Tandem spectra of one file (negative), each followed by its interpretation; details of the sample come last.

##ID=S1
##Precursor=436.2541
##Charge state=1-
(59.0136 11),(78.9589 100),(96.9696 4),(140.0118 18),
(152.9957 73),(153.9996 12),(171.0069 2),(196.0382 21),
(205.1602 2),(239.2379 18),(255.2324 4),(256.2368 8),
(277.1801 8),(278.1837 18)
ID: Tentatively the lipid LPA 18:1 (C21H41O7P, [M-H]-). What was isolated is the M+1 isotope of that ion. The spectrum may be mixed. Observed at 1.7 min. Energy setting: 40.

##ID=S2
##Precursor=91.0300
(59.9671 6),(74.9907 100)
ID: The ion is C5H3N2-. This ion alone may not settle the call. Much of the strong signal is not assigned to this ion. The spectrum may be mixed. Observed at 1.7 min. Energy setting: 40.

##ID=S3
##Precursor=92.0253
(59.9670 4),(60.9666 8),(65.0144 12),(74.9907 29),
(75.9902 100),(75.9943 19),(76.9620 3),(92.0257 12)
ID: Tentative composition C4H2N3-. The call may need more than this one scan. Much of the strong signal is not assigned to this ion. Observed at 1.7 min. Energy setting: 40.

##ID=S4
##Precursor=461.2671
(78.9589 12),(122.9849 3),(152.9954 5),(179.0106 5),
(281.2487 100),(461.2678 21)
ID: Tentative composition C23H42O7P-. Observed at 1.7 min. Energy setting: 40.
Peak assignments: 461.2678 = C23H42O7P- (precursor); 281.2487 = C18H33O2-; 179.0106 = C5H8O5P-; 152.9954 = C3H6O5P-; 78.9589 = O3P-

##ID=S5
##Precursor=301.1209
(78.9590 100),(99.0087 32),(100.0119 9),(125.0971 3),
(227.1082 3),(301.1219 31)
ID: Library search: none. Ranked ion formulas (unconfirmed): C14H22O5P- (64% of fragment height); C15H22ClO4- (64% of fragment height). Top candidate: [M-H]- of C14H23O5P. Observed at 1.7 min. Energy setting: 40.

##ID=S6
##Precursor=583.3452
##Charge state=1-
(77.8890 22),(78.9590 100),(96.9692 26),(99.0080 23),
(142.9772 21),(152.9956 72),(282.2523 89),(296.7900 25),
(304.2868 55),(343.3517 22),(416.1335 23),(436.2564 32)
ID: Tentative composition C27H53NO10P-. What was isolated is the M+1 isotope of that ion. Observed at 1.7 min. Energy setting: 40.

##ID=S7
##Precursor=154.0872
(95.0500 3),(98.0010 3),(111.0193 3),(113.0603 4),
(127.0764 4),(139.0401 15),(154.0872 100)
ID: Tentative composition C8H12NO2-. Observed at 1.7 min. Energy setting: 40.

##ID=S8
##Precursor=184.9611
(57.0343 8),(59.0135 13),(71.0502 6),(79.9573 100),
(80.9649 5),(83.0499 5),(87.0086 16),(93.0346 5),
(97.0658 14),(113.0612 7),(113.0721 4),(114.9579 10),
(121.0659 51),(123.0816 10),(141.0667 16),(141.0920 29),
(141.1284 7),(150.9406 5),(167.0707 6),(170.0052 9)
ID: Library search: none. Formula: undetermined. The spectrum may be mixed. Observed at 1.7 min. Energy setting: 40.

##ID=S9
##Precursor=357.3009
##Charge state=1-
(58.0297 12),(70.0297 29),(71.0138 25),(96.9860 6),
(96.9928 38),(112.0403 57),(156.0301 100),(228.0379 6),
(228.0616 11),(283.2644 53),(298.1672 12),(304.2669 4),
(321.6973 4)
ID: The ion is C21H41O4-. A better scan would help confirm this. Much of the strong signal is not assigned to this ion. Observed at 1.7 min. Energy setting: 40.

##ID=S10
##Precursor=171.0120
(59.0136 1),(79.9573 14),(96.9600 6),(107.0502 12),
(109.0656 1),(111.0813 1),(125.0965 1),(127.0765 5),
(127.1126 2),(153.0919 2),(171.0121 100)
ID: [M-H]- of C7H8O3S, probably p-Toluenesulfonic acid, Cc1ccc(S(=O)(=O)O)cc1. A better scan would help confirm this. The spectrum may be mixed. Observed at 1.7 min. Energy setting: 40.
Peak assignments: 171.0121 = C7H7O3S- (precursor); 107.0502 = C7H7O- (O2S lost); 59.0136 = C2H3O2-
Candidates for C7H8O3S [M-H]-, with the chance of each: p-Toluenesulfonic acid, Cc1ccc(S(=O)(=O)O)cc1: 0.81; 2-Methylbenzenesulfonic acid, Cc1ccccc1S(=O)(=O)O: 0.05; something else: 0.14

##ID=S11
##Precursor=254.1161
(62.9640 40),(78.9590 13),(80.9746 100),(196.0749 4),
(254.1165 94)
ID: Ion C9H21NO5P-, likely [M-H]- of C9H22NO5P; structure open. Likely class: Organic phosphonic acids and derivatives. The spectrum may be mixed. Observed at 1.7 min. Energy setting: 40.
Peak assignments: 254.1165 = C9H21NO5P- (precursor); 80.9746 = H2O3P-; 78.9590 = O3P-

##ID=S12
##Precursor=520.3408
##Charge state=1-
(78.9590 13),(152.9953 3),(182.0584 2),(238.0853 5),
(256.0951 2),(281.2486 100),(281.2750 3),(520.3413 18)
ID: Ion C26H51NO7P-, likely [M-H]- of C26H52NO7P; structure open. Observed at 1.8 min. Energy setting: 40.
Peak assignments: 520.3413 = C26H51NO7P- (precursor); 281.2486 = C18H33O2-; 238.0853 = C8H17NO5P-; 78.9590 = O3P-

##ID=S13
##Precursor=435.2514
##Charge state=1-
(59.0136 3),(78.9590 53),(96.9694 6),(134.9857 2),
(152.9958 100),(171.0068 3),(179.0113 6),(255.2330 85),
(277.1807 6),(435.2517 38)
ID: Ion C21H40O7P-, likely [M-H]- of C21H41O7P; structure open. Likely class: Glycerophospholipids. Observed at 1.8 min. Energy setting: 40.
Peak assignments: 435.2517 = C21H40O7P- (precursor); 255.2330 = C16H31O2-; 179.0113 = C5H8O5P-; 152.9958 = C3H6O5P-; 96.9694 = H2O4P-; 78.9590 = O3P-

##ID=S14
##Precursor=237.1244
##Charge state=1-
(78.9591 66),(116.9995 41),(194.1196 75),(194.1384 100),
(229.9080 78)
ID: Tentative composition C12H17N2O3-. Much of the strong signal is not assigned to this ion. Observed at 1.8 min. Energy setting: 40.

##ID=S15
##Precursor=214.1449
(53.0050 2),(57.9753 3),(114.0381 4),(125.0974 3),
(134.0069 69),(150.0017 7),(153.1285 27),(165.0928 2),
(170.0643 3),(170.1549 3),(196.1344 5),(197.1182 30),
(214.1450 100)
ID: Tentative composition C11H20NO3-. The call may need more than this one scan. The spectrum may be mixed. Observed at 1.8 min. Energy setting: 40.

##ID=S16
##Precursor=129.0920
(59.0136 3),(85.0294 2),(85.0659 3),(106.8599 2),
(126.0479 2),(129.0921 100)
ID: Ion C7H13O2-, likely [M-H]- of C7H14O2; structure open. Observed at 1.8 min. Energy setting: 40.
Peak assignments: 129.0921 = C7H13O2- (precursor); 85.0659 = C5H9O- (C2H4O lost); 85.0294 = C4H5O2- (C3H8 lost); 59.0136 = C2H3O2- (C5H10 lost)
Candidates for C7H14O2 [M-H]-, with the chance of each: pentyl acetate, CCCCCOC(C)=O: 0.14; Isoamyl acetate, CC(=O)OCCC(C)C: 0.04; 2-ethyl-3-methylbutanoic acid, CCC(C(=O)O)C(C)C: 0.04; something else: 0.78

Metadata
Mass spectrometer: Thermo Q Exactive HF-X Orbitrap
Sample metadata: run type: pooled QC; method: data-dependent MS/MS, negative mode; chromatography: HILIC; SeQuant ZIC- pHILIC (150 x 2.1mm,5um); material: Brain
Project: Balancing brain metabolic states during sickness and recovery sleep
